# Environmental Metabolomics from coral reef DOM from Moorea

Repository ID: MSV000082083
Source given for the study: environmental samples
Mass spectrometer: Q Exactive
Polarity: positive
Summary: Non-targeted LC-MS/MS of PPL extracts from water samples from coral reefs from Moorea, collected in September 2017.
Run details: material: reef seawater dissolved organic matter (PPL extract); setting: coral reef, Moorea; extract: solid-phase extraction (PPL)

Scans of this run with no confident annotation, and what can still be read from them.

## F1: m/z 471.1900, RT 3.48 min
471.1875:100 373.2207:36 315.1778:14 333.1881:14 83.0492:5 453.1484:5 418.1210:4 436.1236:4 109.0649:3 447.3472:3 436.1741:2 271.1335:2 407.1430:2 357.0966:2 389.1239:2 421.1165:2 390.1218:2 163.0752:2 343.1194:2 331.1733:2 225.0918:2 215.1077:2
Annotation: Small ions: 109.0649 C7H9O+, 83.0492 C5H7O+. No confident formula. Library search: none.

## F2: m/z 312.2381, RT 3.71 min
267.1805:100[C12H27O6+ (loss of C2H7N)] 133.0862:53[C6H13O3+] 75.0444:40[C3H7O2+] 117.0912:35[C6H13O2+] 117.0547:25[C5H9O3+] 115.0755:17[C6H11O2+] 191.1279:16 149.1175:16[C7H17O3+] 294.1347:14 173.1178:13 118.0580:13 209.1387:11[C9H21O5+] 294.0980:11 295.1241:10 99.0806:10[C6H11O+] 89.0599:9[C4H9O2+] 276.1241:8 113.0597:7[C6H9O2+] 280.1187:7 248.1282:6 97.0649:6[C6H9O+] 99.0444:6[C5H7O2+]
Annotation: Best ion formula, uncertain: C14H34NO6+. This scan alone may not settle the call.

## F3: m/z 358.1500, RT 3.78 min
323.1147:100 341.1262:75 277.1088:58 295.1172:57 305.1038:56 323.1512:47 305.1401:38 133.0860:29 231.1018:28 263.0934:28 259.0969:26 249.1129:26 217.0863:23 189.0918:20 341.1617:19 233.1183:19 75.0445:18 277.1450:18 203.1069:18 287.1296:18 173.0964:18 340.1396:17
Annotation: C16H24NO8+; most likely C16H20O8 as [M+NH4]+. No structure assigned.

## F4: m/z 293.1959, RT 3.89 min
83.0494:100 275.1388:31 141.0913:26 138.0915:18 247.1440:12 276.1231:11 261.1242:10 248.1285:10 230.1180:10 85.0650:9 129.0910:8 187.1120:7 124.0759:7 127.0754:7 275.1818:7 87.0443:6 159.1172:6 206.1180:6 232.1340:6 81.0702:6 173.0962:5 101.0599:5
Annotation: Small ions: 138.0915 C8H12NO+, 129.0910 C7H13O2+, 124.0759 C7H10NO+, 101.0599 C5H9O2+, 87.0443 C4H7O2+, 85.0650 C5H9O+, 83.0494 C5H7O+, 81.0702 C6H9+. No confident formula. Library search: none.

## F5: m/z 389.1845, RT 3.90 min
139.0062:100[C3H7O4S+] 197.0481:28[C6H13O5S+] 120.9955:26[C3H5O3S+] 117.0911:23[C6H13O2+] 157.0166:13[C3H9O5S+] 354.1248:8 371.1633:6 336.1153:6 372.1355:5 308.1201:4 173.0964:4[C12H13O+] 109.0650:4 177.0914:4 185.0965:4 201.0912:4 147.0808:4 113.0598:3 97.0649:3 93.0702:3 326.1311:3 111.0443:3 83.0494:3
Annotation: C15H33O9S+; most likely C15H32O9S as [M+H]+. No structure assigned.

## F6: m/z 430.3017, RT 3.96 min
83.0494:100[C5H7O+] 385.2441:47[C17H37O9+ (loss of C2H7N)] 127.0755:44[C7H11O2+] 141.0912:28[C8H13O2+] 87.0443:24[C4H7O2+] 395.1334:21 129.0912:20[C7H13O2+] 101.0599:18[C5H9O2+] 159.1020:16[C8H15O3+] 377.1243:16 81.0702:15[C6H9+] 349.1298:14 267.1805:14[C12H27O6+] 99.0443:11[C5H7O2+] 235.1542:10[C11H23O5+] 85.0650:9[C5H9O+] 331.1184:9 309.1912:9 75.0444:9[C3H7O2+] 117.0912:8[C6H13O2+] 317.1032:8 303.1234:8
Annotation: Best ion formula, uncertain: C19H44NO9+.

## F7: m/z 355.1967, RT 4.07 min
117.0548:100[C5H9O3+] 89.0599:30[C4H9O2+] 133.0861:17[C6H13O3+] 291.1237:7 337.1335:7 319.1194:7 338.1261:6 161.0813:6[C7H13O4+] 323.1235:5 273.1129:5 203.1072:5 231.1014:5 245.1168:5 189.0911:4 159.0808:4 277.1110:4 87.0442:4 175.0755:4 309.1367:4 157.1011:4 213.0916:4 161.0964:4
Annotation: Tentatively COC(=O)COCCOCCOCCOCCOCCOCCO or a related isomer (C15H30O9, [M+H]+).
Ranked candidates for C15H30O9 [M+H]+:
  COC(=O)COCCOCCOCCOCCOCCOCCO: 0.27
  something else: 0.73

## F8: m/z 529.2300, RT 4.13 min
529.2297:100[C20H42NaO12S+ precursor] 431.2620:36[C20H40NaO8+ (loss of H2O4S)] 391.2308:15[C17H36NaO8+] 373.2202:12[C17H34NaO7+] 83.0493:4[C5H7O+] 315.1782:3[C14H28NaO6+] 333.1895:3[C14H30NaO7+] 389.2153:3[C17H34NaO8+] 511.2197:2[C20H40NaO11S+ (loss of H2O)] 453.1770:2[C17H34NaO10S+ (loss of C3H8O2)] 413.2500:2 355.2109:1 471.1873:1 173.1077:1
Annotation: Best ion formula, uncertain: C20H42NaO12S+. This ion alone may not settle the call.

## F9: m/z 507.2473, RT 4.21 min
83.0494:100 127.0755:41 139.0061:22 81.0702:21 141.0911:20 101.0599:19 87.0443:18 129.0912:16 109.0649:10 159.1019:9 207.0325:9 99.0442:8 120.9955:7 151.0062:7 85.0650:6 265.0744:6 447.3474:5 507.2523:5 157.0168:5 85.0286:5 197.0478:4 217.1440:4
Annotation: Small ions: 159.1019 C8H15O3+, 141.0911 C8H13O2+, 129.0912 C7H13O2+, 127.0755 C7H11O2+, 109.0649 C7H9O+, 101.0599 C5H9O2+, 99.0442 C5H7O2+, 87.0443 C4H7O2+, 85.0650 C5H9O+, 83.0494 C5H7O+, 81.0702 C6H9+. No confident formula. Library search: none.

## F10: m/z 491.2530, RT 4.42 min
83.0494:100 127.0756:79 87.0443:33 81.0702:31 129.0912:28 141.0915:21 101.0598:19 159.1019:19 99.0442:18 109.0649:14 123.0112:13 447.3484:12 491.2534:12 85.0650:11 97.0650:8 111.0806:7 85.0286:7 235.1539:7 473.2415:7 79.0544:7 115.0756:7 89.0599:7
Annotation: Small ions: 159.1019 C8H15O3+, 141.0915 C8H13O2+, 129.0912 C7H13O2+, 127.0756 C7H11O2+, 115.0756 C6H11O2+, 111.0806 C7H11O+, 109.0649 C7H9O+, 101.0598 C5H9O2+, 99.0442 C5H7O2+, 97.0650 C6H9O+, 89.0599 C4H9O2+, 87.0443 C4H7O2+, 85.0650 C5H9O+, 85.0286 C4H5O2+, 83.0494 C5H7O+, 81.0702 C6H9+, 79.0544 C6H7+. Ranked ion formulas (unconfirmed): C20H43O11S+ 0.17. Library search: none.

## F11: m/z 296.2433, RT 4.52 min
117.0913:100[C6H13O2+] 251.1858:95[C12H27O5+ (loss of C2H7N)] 175.1333:35 278.1395:7 233.1753:5[C12H25O4+ (loss of C2H9NO)] 99.0806:5[C6H11O+] 115.0756:5[C6H11O2+] 264.1230:4 278.1039:4 279.1210:3
Annotation: [M+NH4]+ of C14H30O5; best candidate, uncertain: CCOCC(C)OCC(C)OCC(C)OCC(C)O. Likely class: Organooxygen compounds.
Ranked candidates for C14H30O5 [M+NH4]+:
  CCOCC(C)OCC(C)OCC(C)OCC(C)O: 0.61
  2-[2-[2-(2-ethoxypropoxy)propoxy]propoxy]propan-1-ol, CCOC(C)COC(C)COC(C)COC(C)CO: 0.06
  something else: 0.33

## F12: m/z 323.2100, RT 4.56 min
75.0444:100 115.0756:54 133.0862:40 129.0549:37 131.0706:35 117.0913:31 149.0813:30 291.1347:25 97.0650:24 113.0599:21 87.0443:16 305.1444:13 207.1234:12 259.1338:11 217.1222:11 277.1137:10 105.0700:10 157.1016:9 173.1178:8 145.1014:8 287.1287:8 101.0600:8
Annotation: Small ions: 173.1178 C9H17O3+, 157.1016 C12H13+, 145.1014 C11H13+, 133.0862 C6H13O3+, 131.0706 C6H11O3+, 117.0913 C6H13O2+, 115.0756 C6H11O2+, 113.0599 C6H9O2+, 105.0700 C8H9+, 101.0600 C5H9O2+, 97.0650 C6H9O+, 87.0443 C4H7O2+, 75.0444 C3H7O2+. No confident formula. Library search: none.

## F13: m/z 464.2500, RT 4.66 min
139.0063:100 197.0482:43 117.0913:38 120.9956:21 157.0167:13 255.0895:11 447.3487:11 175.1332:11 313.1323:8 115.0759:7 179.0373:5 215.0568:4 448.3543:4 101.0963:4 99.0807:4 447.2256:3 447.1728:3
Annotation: Small ions: 117.0913 C6H13O2+, 115.0759 C6H11O2+. No confident formula. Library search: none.

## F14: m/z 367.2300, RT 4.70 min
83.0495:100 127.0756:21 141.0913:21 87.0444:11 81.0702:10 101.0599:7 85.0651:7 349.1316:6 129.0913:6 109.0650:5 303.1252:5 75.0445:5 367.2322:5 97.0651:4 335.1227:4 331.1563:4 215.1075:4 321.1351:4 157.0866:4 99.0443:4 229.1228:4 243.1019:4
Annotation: Small ions: 141.0913 C8H13O2+, 129.0913 C7H13O2+, 127.0756 C7H11O2+, 109.0650 C7H9O+, 101.0599 C5H9O2+, 87.0444 C4H7O2+, 85.0651 C5H9O+, 83.0495 C5H7O+, 81.0702 C6H9+, 75.0445 C3H7O2+. Ranked ion formulas (unconfirmed): C21H35O3S+ 0.09. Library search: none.

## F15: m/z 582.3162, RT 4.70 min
83.0495:100[C5H7O+] 127.0756:53[C7H11O2+] 230.1758:37[C12H24NO3+] 141.0913:32[C8H13O2+] 174.1129:29[C8H16NO3+] 81.0703:24[C6H9+] 139.0064:16[C3H7O4S+] 87.0444:15[C4H7O2+] 129.0912:15[C7H13O2+] 207.0327:13[C7H11O5S+] 101.0600:13[C5H9O2+] 109.0650:12[C7H9O+] 99.0443:7[C5H7O2+] 447.3456:7 120.9957:6[C3H5O3S+] 265.0750:6[C10H17O6S+] 130.1232:6 159.1025:6[C8H15O3+] 169.0176:5[C4H9O5S+] 85.0651:5[C5H9O+] 112.1127:5 565.2902:5[C23H49O13S+ (loss of NH3)]
Annotation: Best ion formula, uncertain: C23H52NO13S+.

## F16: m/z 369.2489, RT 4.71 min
83.0494:100[C5H7O+] 127.0756:37[C7H11O2+] 87.0443:22[C4H7O2+] 141.0912:20[C8H13O2+] 81.0702:16[C6H9+] 101.0599:15[C5H9O2+] 129.0912:14[C7H13O2+] 159.1020:13[C8H15O3+] 99.0443:9[C5H7O2+] 85.0650:8[C5H9O+] 369.2512:6[C17H37O8+ precursor] 109.0650:5[C7H9O+] 235.1545:5[C11H23O5+] 217.1437:4
Annotation: C17H37O8+; most likely C17H36O8 as [M+H]+. No structure assigned.
Ranked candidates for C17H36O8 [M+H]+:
  pentaerythritol propoxylate (5/4 PO/OH), CC(O)COCC(COCC(C)O)(COCC(C)O)COCC(C)O: 0.30
  OCCCOCC(COCCCO)(COCCCO)COCCCO: 0.14
  COCCOCC(COCCOC)(COCCOC)COCCOC: 0.04
  CC(CO)OCC(COC(C)CO)(COC(C)CO)COC(C)CO: 0.03
  something else: 0.49

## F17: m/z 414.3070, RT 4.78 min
83.0494:100[C5H7O+] 127.0756:47[C7H11O2+] 369.2492:36[C17H37O8+ (loss of C2H7N)] 141.0912:30[C8H13O2+] 87.0443:21[C4H7O2+] 129.0912:18[C7H13O2+] 159.1020:18[C8H15O3+] 101.0599:17[C5H9O2+] 81.0702:15[C6H9+] 235.1543:11 379.1380:11 99.0442:10[C5H7O2+] 293.1962:8 85.0650:8[C5H9O+] 217.1434:7[C11H21O4+] 109.0651:6[C7H9O+] 333.1328:6 361.1274:6 351.2387:5[C17H35O7+ (loss of C2H9NO)] 397.1491:5 351.1448:5 117.0912:5[C6H13O2+]
Annotation: Best ion formula, uncertain: C19H44NO8+.

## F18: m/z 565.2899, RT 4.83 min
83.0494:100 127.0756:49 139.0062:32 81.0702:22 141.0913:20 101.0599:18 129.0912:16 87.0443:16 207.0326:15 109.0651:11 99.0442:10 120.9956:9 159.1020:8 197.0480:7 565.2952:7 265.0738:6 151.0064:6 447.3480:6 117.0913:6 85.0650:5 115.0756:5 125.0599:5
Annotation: Small ions: 159.1020 C8H15O3+, 141.0913 C8H13O2+, 129.0912 C7H13O2+, 127.0756 C7H11O2+, 117.0913 C6H13O2+, 109.0651 C7H9O+, 101.0599 C5H9O2+, 99.0442 C5H7O2+, 87.0443 C4H7O2+, 85.0650 C5H9O+, 83.0494 C5H7O+, 81.0702 C6H9+. Ranked ion formulas (unconfirmed): C23H49O13S+ 0.14. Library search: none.

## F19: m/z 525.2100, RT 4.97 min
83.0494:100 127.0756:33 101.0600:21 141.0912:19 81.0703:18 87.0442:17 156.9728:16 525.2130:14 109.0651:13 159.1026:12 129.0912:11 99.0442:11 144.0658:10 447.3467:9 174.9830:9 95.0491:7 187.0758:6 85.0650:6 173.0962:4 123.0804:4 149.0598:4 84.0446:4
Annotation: Small ions: 144.0658 C6H10NO3+, 141.0912 C8H13O2+, 129.0912 C7H13O2+, 127.0756 C7H11O2+, 109.0651 C7H9O+, 101.0600 C5H9O2+, 99.0442 C5H7O2+, 95.0491 C6H7O+, 87.0442 C4H7O2+, 85.0650 C5H9O+, 83.0494 C5H7O+, 81.0703 C6H9+. No confident formula. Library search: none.

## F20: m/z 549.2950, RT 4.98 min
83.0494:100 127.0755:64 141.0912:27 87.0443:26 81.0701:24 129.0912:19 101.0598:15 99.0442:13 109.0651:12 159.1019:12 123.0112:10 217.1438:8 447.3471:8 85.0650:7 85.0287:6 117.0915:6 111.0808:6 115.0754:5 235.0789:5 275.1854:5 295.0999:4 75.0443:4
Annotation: Ranked ion formulas (unconfirmed): C25H46N2O9P+ 0.76; C23H49O12S+ 0.24. Top candidate: [M+H]+ of C25H45N2O9P. If C25H46N2O9P+: main product ions: 275.1854 C14H27O5+, 217.1438 C11H21O4+, 159.1019 C8H15O3+, 141.0912 C8H13O2+, 129.0912 C7H13O2+, 127.0755 C7H11O2+, 117.0915 C6H13O2+, 115.0754 C6H11O2+, 111.0808 C7H11O+, 109.0651 C7H9O+, 101.0598 C5H9O2+, 99.0442 C5H7O2+, 87.0443 C4H7O2+, 85.0650 C5H9O+, 85.0287 C4H5O2+, 83.0494 C5H7O+, 81.0701 C6H9+, 75.0443 C3H7O2+. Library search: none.

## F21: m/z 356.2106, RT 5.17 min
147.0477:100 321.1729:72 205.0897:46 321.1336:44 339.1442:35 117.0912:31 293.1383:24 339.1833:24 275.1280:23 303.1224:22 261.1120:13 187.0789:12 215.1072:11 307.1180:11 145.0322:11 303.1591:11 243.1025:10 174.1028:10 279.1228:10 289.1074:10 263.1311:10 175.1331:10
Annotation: Neutral losses: NH3 to 339.1833, H2O + NH3 to 321.1729. Small ions: 174.1028 C10H12N3+, 117.0912 C6H13O2+. No confident formula. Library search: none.

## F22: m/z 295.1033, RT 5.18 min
104.9829:100[C3H5S2+] 277.1432:22 189.0909:22 203.1066:19 117.0912:19[C6H13O2+] 217.0859:19 217.1219:18 175.1122:17[C12H15O+] 259.1332:17 231.1377:17 161.0963:17[C11H13O+] 189.1276:16 175.0756:16 231.1011:16 249.1107:16 145.1014:16[C11H13+] 147.0806:15[C10H11O+] 235.0950:15 133.1013:15[C10H13+] 157.1013:14[C12H13+] 277.1048:14 173.0961:13[C12H13O+]
Annotation: Best ion formula, uncertain: C12H23O4S2+. This ion alone may not settle the call.
